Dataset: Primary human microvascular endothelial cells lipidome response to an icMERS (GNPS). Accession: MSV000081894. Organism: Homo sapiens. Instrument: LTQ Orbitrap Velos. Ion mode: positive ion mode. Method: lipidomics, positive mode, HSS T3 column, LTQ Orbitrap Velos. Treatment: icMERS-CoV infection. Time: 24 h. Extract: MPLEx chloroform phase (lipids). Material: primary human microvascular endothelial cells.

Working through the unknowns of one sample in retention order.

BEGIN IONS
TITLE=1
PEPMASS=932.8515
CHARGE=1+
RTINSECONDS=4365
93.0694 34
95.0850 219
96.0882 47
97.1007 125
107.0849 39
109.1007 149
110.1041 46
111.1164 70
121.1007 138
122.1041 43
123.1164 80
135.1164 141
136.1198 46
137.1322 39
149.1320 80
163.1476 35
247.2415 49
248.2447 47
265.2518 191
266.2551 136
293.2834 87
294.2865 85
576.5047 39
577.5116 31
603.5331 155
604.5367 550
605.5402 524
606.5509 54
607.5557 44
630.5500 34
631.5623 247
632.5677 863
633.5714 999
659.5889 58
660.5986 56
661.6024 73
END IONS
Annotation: Tentative composition C59H112NO6+. What was isolated is the M+2 isotope of that ion.

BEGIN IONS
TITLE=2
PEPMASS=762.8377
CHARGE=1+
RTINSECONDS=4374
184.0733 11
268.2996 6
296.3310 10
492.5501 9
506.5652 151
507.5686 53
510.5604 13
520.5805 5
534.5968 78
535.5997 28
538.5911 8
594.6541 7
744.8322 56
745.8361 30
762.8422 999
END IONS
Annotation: Tentatively hexadecyl-hydroxy-dioctadecylazanium, CCCCCCCCCCCCCCCCCC[N+](O)(CCCCCCCCCCCCCCCC)CCCCCCCCCCCCCCCCCC or a related isomer (C52H108NO, [M]+). (p = 0.69).
Possible structures for C52H108NO [M]+ (probability): 0.69 hexadecyl-hydroxy-dioctadecylazanium, CCCCCCCCCCCCCCCCCC[N+](O)(CCCCCCCCCCCCCCCC)CCCCCCCCCCCCCCCCCC | 0.31 other
Peak formulas, by exact mass: 296.3310 = C20H42N+ | 492.5501 = C34H70N+ | 506.5652 = C35H72N+ | 510.5604 = C34H72NO+ | 534.5968 = C37H76N+ | 538.5911 = C36H76NO+ | 594.6541 = C40H84NO+ | 744.8322 = C52H106N+ loss of H2O | 762.8422 = precursor

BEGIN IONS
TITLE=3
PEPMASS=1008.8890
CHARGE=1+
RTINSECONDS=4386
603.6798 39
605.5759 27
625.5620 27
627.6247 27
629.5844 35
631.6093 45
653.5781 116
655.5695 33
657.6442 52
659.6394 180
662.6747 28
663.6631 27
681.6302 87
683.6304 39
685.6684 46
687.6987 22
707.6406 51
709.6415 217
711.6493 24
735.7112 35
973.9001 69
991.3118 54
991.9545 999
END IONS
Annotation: Tentative composition C65H118NO6+. Some main peaks are unassigned, so the spectrum may be mixed.

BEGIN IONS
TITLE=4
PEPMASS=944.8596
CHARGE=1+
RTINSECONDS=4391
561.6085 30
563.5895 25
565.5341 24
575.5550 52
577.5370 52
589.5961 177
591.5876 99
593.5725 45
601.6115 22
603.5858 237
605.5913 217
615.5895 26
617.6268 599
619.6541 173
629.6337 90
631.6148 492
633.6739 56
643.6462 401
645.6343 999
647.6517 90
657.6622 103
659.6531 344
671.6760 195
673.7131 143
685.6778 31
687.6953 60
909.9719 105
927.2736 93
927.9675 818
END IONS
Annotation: Tentative composition C60H114NO6+.

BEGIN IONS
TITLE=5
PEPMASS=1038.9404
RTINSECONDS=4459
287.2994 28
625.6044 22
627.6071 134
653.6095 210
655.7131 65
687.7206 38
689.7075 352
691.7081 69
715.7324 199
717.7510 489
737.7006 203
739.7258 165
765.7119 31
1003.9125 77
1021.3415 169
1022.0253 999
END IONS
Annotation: Tentative composition C67H124NO6+. A better scan would help confirm this.

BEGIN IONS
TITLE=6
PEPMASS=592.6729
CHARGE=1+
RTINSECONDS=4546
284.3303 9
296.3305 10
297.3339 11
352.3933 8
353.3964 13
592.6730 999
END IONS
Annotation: Tentative composition C41H86N+. A better scan would help confirm this. (p = 0.76).
Possible structures for C41H86N [M]+ (probability): 0.13 docosyl-heptadecyl-dimethylazanium, CCCCCCCCCCCCCCCCCCCCCC[N+](C)(C)CCCCCCCCCCCCCCCCC | 0.10 butyl-methyl-dioctadecylazanium, CCCCCCCCCCCCCCCCCC[N+](C)(CCCC)CCCCCCCCCCCCCCCCCC | 0.77 other
Peak formulas, by exact mass: 284.3303 = C19H42N+ | 296.3305 = C20H42N+ | 352.3933 = C24H50N+ | 592.6730 = precursor

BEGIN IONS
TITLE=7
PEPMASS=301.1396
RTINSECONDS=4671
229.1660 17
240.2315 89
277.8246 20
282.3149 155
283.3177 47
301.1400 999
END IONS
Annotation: Tentative composition C16H22NaO4+.

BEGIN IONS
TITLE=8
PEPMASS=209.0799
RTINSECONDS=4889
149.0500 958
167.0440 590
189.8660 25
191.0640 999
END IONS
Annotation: Tentative composition C11H13O4+. Some main peaks are unassigned, so the spectrum may be mixed.

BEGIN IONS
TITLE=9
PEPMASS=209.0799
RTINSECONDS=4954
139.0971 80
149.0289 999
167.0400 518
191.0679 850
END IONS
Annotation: Likely formula C11H12O4 ([M+H]+, ion C11H13O4+). Some main peaks are unassigned, so the spectrum may be mixed.

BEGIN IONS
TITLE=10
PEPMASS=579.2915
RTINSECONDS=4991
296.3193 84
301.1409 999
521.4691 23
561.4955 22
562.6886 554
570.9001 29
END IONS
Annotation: Tentative composition C32H44NaO8+. A better scan would help confirm this. (p = 0.74).
Peak formulas, by exact mass: 301.1409 = C16H22NaO4+

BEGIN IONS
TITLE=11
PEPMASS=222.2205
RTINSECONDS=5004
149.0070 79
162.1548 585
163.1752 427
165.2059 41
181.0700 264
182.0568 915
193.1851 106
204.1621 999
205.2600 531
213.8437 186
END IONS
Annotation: Tentative composition C15H28N+. Some main peaks are unassigned, so the spectrum may be mixed.

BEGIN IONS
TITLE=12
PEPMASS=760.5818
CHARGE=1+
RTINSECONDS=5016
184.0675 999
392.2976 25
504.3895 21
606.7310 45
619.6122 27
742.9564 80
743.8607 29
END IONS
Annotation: Composition C42H83NO8P+; not identified further. Some main peaks are unassigned, so the spectrum may be mixed.

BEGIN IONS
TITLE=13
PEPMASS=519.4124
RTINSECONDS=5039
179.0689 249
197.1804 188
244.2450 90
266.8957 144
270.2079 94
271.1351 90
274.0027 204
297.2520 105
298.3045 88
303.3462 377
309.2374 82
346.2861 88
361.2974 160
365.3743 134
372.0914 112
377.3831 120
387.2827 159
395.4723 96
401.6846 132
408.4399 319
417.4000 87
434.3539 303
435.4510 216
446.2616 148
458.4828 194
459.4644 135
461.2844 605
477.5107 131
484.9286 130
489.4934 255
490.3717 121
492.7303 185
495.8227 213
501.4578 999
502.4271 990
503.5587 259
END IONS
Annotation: Tentative composition C31H55N2O4+. This ion alone may not settle the call. Some main peaks are unassigned, so the spectrum may be mixed.

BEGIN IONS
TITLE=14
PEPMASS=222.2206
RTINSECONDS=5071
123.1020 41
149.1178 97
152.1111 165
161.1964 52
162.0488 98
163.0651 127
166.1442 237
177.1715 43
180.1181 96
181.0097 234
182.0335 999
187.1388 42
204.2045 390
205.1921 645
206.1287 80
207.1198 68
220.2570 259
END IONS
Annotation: Tentative composition C15H28N+. Some main peaks are unassigned, so the spectrum may be mixed.

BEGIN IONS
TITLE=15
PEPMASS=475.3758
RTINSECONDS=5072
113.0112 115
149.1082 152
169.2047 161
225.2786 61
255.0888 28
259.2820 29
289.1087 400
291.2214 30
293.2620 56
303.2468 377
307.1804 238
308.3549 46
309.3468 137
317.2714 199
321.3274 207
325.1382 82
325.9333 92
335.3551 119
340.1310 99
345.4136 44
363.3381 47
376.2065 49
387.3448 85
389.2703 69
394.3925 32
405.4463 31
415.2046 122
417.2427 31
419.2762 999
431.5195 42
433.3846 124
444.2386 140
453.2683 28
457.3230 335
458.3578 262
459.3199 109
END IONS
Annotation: Tentative composition C30H51O4+. A better scan would help confirm this. Some main peaks are unassigned, so the spectrum may be mixed.

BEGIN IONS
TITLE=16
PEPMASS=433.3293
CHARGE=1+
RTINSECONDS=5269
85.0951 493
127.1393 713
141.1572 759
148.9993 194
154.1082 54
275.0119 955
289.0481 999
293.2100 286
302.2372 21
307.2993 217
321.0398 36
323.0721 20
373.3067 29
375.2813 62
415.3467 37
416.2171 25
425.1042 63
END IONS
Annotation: Tentative composition C27H45O4+. Some main peaks are unassigned, so the spectrum may be mixed.
